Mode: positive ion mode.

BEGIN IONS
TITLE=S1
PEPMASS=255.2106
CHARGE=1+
57.070 35 C4H9+ (loss of C15H18)
81.070 53 C6H9+ (loss of C13H18)
95.086 54 C7H11+ (loss of C12H16)
109.101 111 C8H13+ (loss of C11H14)
119.085 47 C9H11+ (loss of C10H16)
121.101 48 C9H13+ (loss of C10H14)
133.101 41 C10H13+ (loss of C9H14)
135.117 55 C10H15+ (loss of C9H12)
143.086 46 C11H11+ (loss of C8H16)
145.101 122 C11H13+ (loss of C8H14)
147.117 55 C11H15+ (loss of C8H12)
149.133 55 C11H17+ (loss of C8H10)
157.101 36 C12H13+ (loss of C7H14)
159.117 180 C12H15+ (loss of C7H12)
173.133 78 C13H17+ (loss of C6H10)
185.133 48 C14H17+ (loss of C5H10)
195.138 346
199.148 125 C15H19+ (loss of C4H8)
213.164 34 C16H21+ (loss of C3H6)
219.118 37
232.928 50
255.211 999 C19H27+ (precursor)
END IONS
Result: Ion formula C19H27+; adduct and structure open. tR 5.0 min.

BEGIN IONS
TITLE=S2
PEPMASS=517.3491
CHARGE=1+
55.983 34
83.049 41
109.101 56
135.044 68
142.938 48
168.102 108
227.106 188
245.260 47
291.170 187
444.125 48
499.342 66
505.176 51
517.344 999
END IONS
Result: Small ions: 109.101 C8H13+, 83.049 C5H7O+. tR 5.0 min.

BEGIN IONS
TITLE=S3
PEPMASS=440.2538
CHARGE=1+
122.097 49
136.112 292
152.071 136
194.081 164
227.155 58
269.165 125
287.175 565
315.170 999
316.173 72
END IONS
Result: Formula candidates: C25H34N3O4+ 0.71. Top candidate: [M+H]+ of C25H33N3O4. If C25H34N3O4+: fragment formulas: 315.170 C18H23N2O3+, 287.175 C17H23N2O2+, 269.165 C17H21N2O+, 227.155 C15H19N2+, 194.081 C10H12NO3+, 152.071 C8H10NO2+, 136.112 C9H14N+, 122.097 C8H12N+. tR 5.1 min.

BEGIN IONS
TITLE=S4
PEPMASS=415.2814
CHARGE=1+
81.070 58 C6H9+
93.070 39 C7H9+
95.086 63 C7H11+
107.086 64 C8H11+
109.101 54 C8H13+
119.086 34 C9H11+
121.101 53 C9H13+
133.101 48 C10H13+
135.117 98 C10H15+
147.117 92 C11H15+
149.133 44 C11H17+
159.117 49 C12H15+
161.133 138 C12H17+
175.149 46 C13H19+
201.164 45 C15H21+
213.164 40 C16H21+
215.180 34 C16H23+
255.211 40 C19H27+ (loss of C5H13NaO4)
357.280 307 C24H37O2+ (loss of H3NaO2)
375.291 40 C24H39O3+ (loss of HNaO)
397.310 54
415.282 999 C24H40NaO4+ (precursor)
END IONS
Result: [M+Na]+ of C24H40O4; probably ChenoDeoxyCholic acid, CC(CCC(=O)O)C1CCC2C3C(O)CC4CC(O)CCC4(C)C3CCC12C or a near isomer. tR 5.1 min.
Ranked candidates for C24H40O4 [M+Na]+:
Deoxycholic acid, CC(CCC(=O)O)C1CCC2C3CCC4CC(O)CCC4(C)C3CC(O)C12C: 0.30
CC(CCC(=O)O)C1CCC2C3CCC4CC(O)CCC4(C)C3C(O)CC12C: 0.07
ChenoDeoxyCholic acid, CC(CCC(=O)O)C1CCC2C3C(O)CC4CC(O)CCC4(C)C3CCC12C: 0.07
other: 0.56

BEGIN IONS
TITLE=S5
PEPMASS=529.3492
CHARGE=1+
65.071 10
73.990 10
81.070 14 C6H9+
136.976 14
138.829 13
197.079 19 C8H14NaO4+
198.010 11
207.100 27 C10H16NaO3+
208.064 13
289.176 17
327.860 12
345.242 23
355.189 114 C20H28NaO4+ (loss of C10H22O2)
361.239 25 C22H33O4+ (loss of C8H17NaO2)
377.233 29 C22H33O5+ (loss of C8H17NaO)
411.200 95
429.210 102
447.225 28
488.248 19
493.332 48
511.340 118 C30H48NaO5+ (loss of H2O)
529.353 999 C30H50NaO6+ (precursor)
END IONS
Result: C30H50NaO6+; most likely C30H50O6 as [M+Na]+. No structure assigned. tR 5.1 min.

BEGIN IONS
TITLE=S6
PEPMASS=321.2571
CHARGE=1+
81.070 58 C6H9+
93.070 34 C7H9+
95.086 57 C7H11+
105.070 63 C8H9+
107.086 44 C8H11+
109.101 35 C8H13+
121.101 37 C9H13+
131.086 40 C10H11+ (loss of C14H22)
135.117 35 C10H15+ (loss of C14H18)
145.101 60 C11H13+ (loss of C13H20)
149.133 41 C11H17+ (loss of C13H16)
157.102 41 C12H13+ (loss of C12H20)
159.117 112 C12H15+ (loss of C12H18)
173.133 65 C13H17+ (loss of C11H16)
185.133 35 C14H17+ (loss of C10H16)
199.148 40 C15H19+ (loss of C9H14)
211.148 100 C16H19+ (loss of C8H14)
225.164 56 C17H21+ (loss of C7H12)
239.180 38 C18H23+ (loss of C6H10)
265.195 66 C20H25+ (loss of C4H8)
279.211 40 C21H27+ (loss of C3H6)
321.258 999 C24H33+ (precursor)
END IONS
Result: Best ion formula, uncertain: C24H33+. This scan alone may not settle the call. tR 5.1 min.
Ranked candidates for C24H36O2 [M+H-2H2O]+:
CC12CCC(O)CC1=CC(O)C1C2CCC2(C)C(C3=CCCC3)CCC12: 0.26
CC#CC(C)(O)C1CCC2C3CC=C4CC(O)CCC4(C)C3CCC21C: 0.05
CC12CCC(C3=CCCC3)CC1=CC(O)C1C2CCC2(C)C(O)CCC12: 0.05
C=CCC1(O)CC2C3CC=C4CC(O)CCC4(C)C3CCC2(C)C1=CC: 0.03
other: 0.61

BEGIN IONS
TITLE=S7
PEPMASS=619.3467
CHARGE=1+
148.073 249 C7H11NNaO+
202.084 956 C10H13NNaO2+
315.168 999
316.171 67
327.168 194
END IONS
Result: [M+Na]+ of C33H48N4O6, probably Stercobilinogen, CCC1C(=O)NC(Cc2[nH]c(Cc3[nH]c(CC4NC(=O)C(C)C4CC)c(C)c3CCC(=O)O)c(CCC(=O)O)c2C)C1C. tR 5.1 min.
Ranked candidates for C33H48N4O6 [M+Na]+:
Stercobilinogen, CCC1C(=O)NC(Cc2[nH]c(Cc3[nH]c(CC4NC(=O)C(C)C4CC)c(C)c3CCC(=O)O)c(CCC(=O)O)c2C)C1C: 0.77
other: 0.23

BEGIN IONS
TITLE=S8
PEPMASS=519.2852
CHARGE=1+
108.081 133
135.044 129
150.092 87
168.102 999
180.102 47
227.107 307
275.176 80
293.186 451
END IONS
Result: Formula candidates: C31H39N2O5+ 0.62. If C31H39N2O5+: fragments: 293.186 C16H25N2O3+, 275.176 C16H23N2O2+, 227.107 C15H15O2+, 180.102 C10H14NO2+, 168.102 C9H14NO2+, 150.092 C9H12NO+, 135.044 C8H7O2+, 108.081 C7H10N+. tR 5.1 min.

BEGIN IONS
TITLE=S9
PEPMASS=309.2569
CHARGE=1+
67.054 82 C5H7+
79.055 47 C6H7+
81.070 121 C6H9+
93.070 116 C7H9+
95.086 122 C7H11+
105.070 97 C8H9+
107.085 124 C8H11+
109.101 97 C8H13+
119.086 64 C9H11+ (loss of C14H22)
125.096 88
133.101 65 C10H13+ (loss of C13H20)
145.101 79 C11H13+ (loss of C12H20)
149.133 56 C11H17+ (loss of C12H16)
159.117 87 C12H15+ (loss of C11H18)
161.133 61 C12H17+ (loss of C11H16)
182.988 54
199.148 86 C15H19+ (loss of C8H14)
277.215 59
291.197 59
309.257 999 C23H33+ (precursor)
END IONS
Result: Best ion formula, uncertain: C23H33+. This scan alone may not settle the call. tR 5.2 min.

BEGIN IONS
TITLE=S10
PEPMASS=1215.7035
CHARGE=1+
148.073 190 C7H11NNaO+
202.084 791
315.168 999
316.173 40
327.168 198
619.350 117
END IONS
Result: Best ion formula, uncertain: C66H96N8NaO12+. tR 5.2 min.
Ranked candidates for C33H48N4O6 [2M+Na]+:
Stercobilinogen, CCC1C(=O)NC(Cc2[nH]c(Cc3[nH]c(CC4NC(=O)C(C)C4CC)c(C)c3CCC(=O)O)c(CCC(=O)O)c2C)C1C: 0.30
other: 0.70

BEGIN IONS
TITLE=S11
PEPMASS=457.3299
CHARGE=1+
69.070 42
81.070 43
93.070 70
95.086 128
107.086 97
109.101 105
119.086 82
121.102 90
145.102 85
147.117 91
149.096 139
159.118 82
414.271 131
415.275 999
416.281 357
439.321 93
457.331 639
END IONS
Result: Ion formula C29H45O4+; adduct and structure open. This scan alone may not settle the call. Some main peaks are unassigned, so the spectrum may be mixed. tR 5.2 min.

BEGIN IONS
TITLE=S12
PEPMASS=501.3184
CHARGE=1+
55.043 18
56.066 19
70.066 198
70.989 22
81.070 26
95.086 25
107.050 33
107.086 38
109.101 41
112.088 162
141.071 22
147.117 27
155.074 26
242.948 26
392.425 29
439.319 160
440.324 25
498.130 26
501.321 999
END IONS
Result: Small ions: 147.117 C11H15+, 109.101 C8H13+, 107.086 C8H11+, 107.050 C7H7O+, 95.086 C7H11+, 81.070 C6H9+, 70.066 C4H8N+. Often a marker: 70.066 (proline immonium); isomers are possible. tR 5.2 min.

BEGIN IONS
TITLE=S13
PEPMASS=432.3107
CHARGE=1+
81.070 75 C6H9+
95.086 78 C7H11+
105.070 92 C8H9+
107.086 72 C8H11+
121.101 60 C9H13+
133.101 113 C10H13+
135.117 74 C10H15+
145.101 82 C11H13+
147.117 83 C11H15+
159.117 345 C12H15+
161.133 109 C12H17+
173.133 93 C13H17+
177.128 60 C12H17O+
199.148 87 C15H19+
213.164 83 C16H21+
319.242 60 C24H31+ (loss of C2H11NO4)
337.253 102 C24H33O+ (loss of C2H9NO3)
355.264 693 C24H35O2+ (loss of C2H7NO2)
356.267 80
373.274 999 C24H37O3+ (loss of C2H5NO)
374.278 120
391.285 200 C24H39O4+ (loss of C2H3N)
END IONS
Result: Best ion formula, uncertain: C26H42NO4+. Another ion of the same compound would help confirm this. tR 5.2 min.

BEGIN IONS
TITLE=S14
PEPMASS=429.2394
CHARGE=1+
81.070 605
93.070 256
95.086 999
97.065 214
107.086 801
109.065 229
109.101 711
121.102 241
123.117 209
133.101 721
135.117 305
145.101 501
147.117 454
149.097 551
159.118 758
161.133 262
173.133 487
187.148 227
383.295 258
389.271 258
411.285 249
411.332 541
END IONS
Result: Formula candidates: C24H33N2O5+ 0.19. Small ions: 173.133 C13H17+, 161.133 C12H17+, 159.118 C12H15+, 149.097 C10H13O+, 147.117 C11H15+, 145.101 C11H13+, 135.117 C10H15+, 133.101 C10H13+, 123.117 C9H15+, 121.102 C9H13+, 109.101 C8H13+, 109.065 C7H9O+, 107.086 C8H11+, 97.065 C6H9O+, 95.086 C7H11+, 93.070 C7H9+, 81.070 C6H9+. tR 5.2 min.

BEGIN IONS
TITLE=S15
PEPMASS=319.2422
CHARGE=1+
81.070 97 C6H9+
93.070 58 C7H9+
95.086 106 C7H11+
107.086 94 C8H11+
109.102 79 C8H13+
121.102 105 C9H13+ (loss of C15H18)
131.086 63 C10H11+ (loss of C14H20)
135.081 225
145.101 60 C11H13+ (loss of C13H18)
155.086 63 C12H11+ (loss of C12H20)
157.102 61 C12H13+ (loss of C12H18)
159.117 136 C12H15+ (loss of C12H16)
173.133 73 C13H17+ (loss of C11H14)
185.133 65 C14H17+ (loss of C10H14)
195.117 58 C15H15+ (loss of C9H16)
197.133 82 C15H17+ (loss of C9H14)
209.133 165 C16H17+ (loss of C8H14)
211.149 137 C16H19+ (loss of C8H12)
223.149 171 C17H19+ (loss of C7H12)
237.164 63 C18H21+ (loss of C6H10)
263.180 128 C20H23+ (loss of C4H8)
319.243 999 C24H31+ (precursor)
END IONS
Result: Best ion formula, uncertain: C24H31+. This scan alone may not settle the call. tR 5.2 min.

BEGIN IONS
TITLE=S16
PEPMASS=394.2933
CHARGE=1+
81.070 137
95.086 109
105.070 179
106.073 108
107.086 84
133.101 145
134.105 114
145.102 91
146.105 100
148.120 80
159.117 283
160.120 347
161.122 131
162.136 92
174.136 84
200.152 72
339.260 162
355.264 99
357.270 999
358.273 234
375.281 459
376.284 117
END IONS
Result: Small ions: 159.117 C12H15+, 145.102 C11H13+, 133.101 C10H13+, 107.086 C8H11+, 105.070 C8H9+, 95.086 C7H11+, 81.070 C6H9+. tR 5.2 min.

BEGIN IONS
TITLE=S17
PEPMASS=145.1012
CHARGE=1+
62.930 59
91.054 51 C7H7+ (loss of C4H6)
103.054 37 C8H7+ (loss of C3H6)
103.956 38
105.070 124 C8H9+ (loss of C3H4)
117.070 184 C9H9+ (loss of C2H4)
121.966 314
122.019 42
129.070 67 C10H9+ (loss of CH4)
130.079 62 C10H10+•
143.086 35
145.101 999 C11H13+ (precursor)
END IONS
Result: Ion formula C11H13+; adduct and structure open. tR 5.3 min.

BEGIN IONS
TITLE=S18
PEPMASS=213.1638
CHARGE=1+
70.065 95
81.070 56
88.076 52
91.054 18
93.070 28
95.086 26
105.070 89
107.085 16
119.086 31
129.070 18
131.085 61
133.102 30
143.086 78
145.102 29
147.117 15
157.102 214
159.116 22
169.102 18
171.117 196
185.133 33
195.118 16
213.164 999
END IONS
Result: Mass differences fit C2H4 to 185.133, C3H6 to 171.117, C4H8 to 157.102, C5H8 to 145.102. Small ions: 171.117 C13H15+, 169.102 C13H13+, 159.116 C12H15+, 157.102 C12H13+, 147.117 C11H15+, 145.102 C11H13+, 143.086 C11H11+, 133.102 C10H13+, 131.085 C10H11+, 129.070 C10H9+, 119.086 C9H11+, 107.085 C8H11+, 105.070 C8H9+, 95.086 C7H11+, 93.070 C7H9+, 91.054 C7H7+, 81.070 C6H9+. tR 5.3 min.

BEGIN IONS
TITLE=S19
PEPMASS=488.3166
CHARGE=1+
81.070 24 C6H9+
86.097 177 C5H12N+
93.070 21 C7H9+
95.086 49 C7H11+
105.070 15 C8H9+
107.086 44 C8H11+
109.101 24 C8H13+
132.102 202 C6H14NO2+
135.117 16 C10H15+
145.101 19 C11H13+
159.117 22 C12H15+
161.133 27 C12H17+
165.091 14 C10H13O2+
177.128 14 C12H17O+
189.165 17 C14H21+
215.179 16 C16H23+
227.111 15 C12H19O2S+
321.259 18
339.269 53
388.666 14
470.364 15
488.317 999 C27H47NNaO3S+ (precursor)
END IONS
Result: Tentatively CSCCNC(=O)CCC(C)C1CCC2C3CCC4CC(O)CCC4(C)C3CC(O)C12C or a related isomer (C27H47NO3S, [M+Na]+). Another ion of the same compound would help confirm this. tR 5.3 min.

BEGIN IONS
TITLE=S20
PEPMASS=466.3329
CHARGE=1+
75.027 999 C3H7S+
81.070 55 C6H9+
85.065 44 C5H9O+
92.053 274 C3H10NS+
95.085 42 C7H11+
107.086 45 C8H11+
135.117 48 C10H15+
145.101 44 C11H13+
159.117 51 C12H15+
161.133 61 C12H17+
201.164 47 C15H21+
215.180 49 C16H23+
321.257 51 C24H33+ (loss of C3H15NO3S)
339.268 94 C24H35O+ (loss of C3H13NO2S)
395.296 56
418.332 50 C26H44NO3+ (loss of CH4S)
430.314 162 C27H44NOS+ (loss of 2 H2O)
466.333 57 C27H48NO3S+ (precursor)
END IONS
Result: Tentatively CSCCNC(=O)CCC(C)C1CCC2C3CCC4CC(O)CCC4(C)C3CC(O)C12C or a related isomer (C27H47NO3S, [M+H]+). tR 5.3 min.
Ranked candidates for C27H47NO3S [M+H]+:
CSCCNC(=O)CCC(C)C1CCC2C3CCC4CC(O)CCC4(C)C3CC(O)C12C: 0.25
CSCCNC(=O)CCC(C)C1CCC2C3C(O)CC4CC(O)CCC4(C)C3CCC12C: 0.19
other: 0.56

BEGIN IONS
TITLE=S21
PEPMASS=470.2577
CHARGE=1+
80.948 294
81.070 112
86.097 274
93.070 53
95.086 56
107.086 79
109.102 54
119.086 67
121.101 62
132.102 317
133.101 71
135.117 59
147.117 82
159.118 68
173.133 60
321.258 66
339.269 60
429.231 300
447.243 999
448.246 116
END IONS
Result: Small ions: 173.133 C13H17+, 159.118 C12H15+, 147.117 C11H15+, 135.117 C10H15+, 133.101 C10H13+, 132.102 C6H14NO2+, 121.101 C9H13+, 119.086 C9H11+, 109.102 C8H13+, 107.086 C8H11+, 95.086 C7H11+, 93.070 C7H9+, 86.097 C5H12N+, 81.070 C6H9+. Often a marker: 86.097 (leucine or isoleucine immonium); isomers are possible. tR 5.3 min.

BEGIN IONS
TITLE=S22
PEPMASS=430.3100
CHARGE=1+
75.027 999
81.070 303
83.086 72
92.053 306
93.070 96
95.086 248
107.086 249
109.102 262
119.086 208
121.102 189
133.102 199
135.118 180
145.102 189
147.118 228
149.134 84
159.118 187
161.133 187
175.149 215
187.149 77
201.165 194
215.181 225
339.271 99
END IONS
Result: Formula candidates: C22H44N3O3S+ 0.11. Small ions: 161.133 C12H17+, 159.118 C12H15+, 147.118 C11H15+, 145.102 C11H13+, 135.118 C10H15+, 133.102 C10H13+, 121.102 C9H13+, 119.086 C9H11+, 109.102 C8H13+, 107.086 C8H11+, 95.086 C7H11+, 93.070 C7H9+, 83.086 C6H11+, 81.070 C6H9+. tR 5.3 min.

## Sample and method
Organism or sample type: Rattus norvegicus
Acquired on: Q Exactive
Study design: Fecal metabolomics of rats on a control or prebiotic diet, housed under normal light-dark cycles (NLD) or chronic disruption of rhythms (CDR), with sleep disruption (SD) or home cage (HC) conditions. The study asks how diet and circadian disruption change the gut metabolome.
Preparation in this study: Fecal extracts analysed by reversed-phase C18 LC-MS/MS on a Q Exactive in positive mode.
Material: feces
Treatment: prebiotic diet
Setting: chronic disruption of rhythms
Dataset: ONR Primary - Rat - fecal
Repository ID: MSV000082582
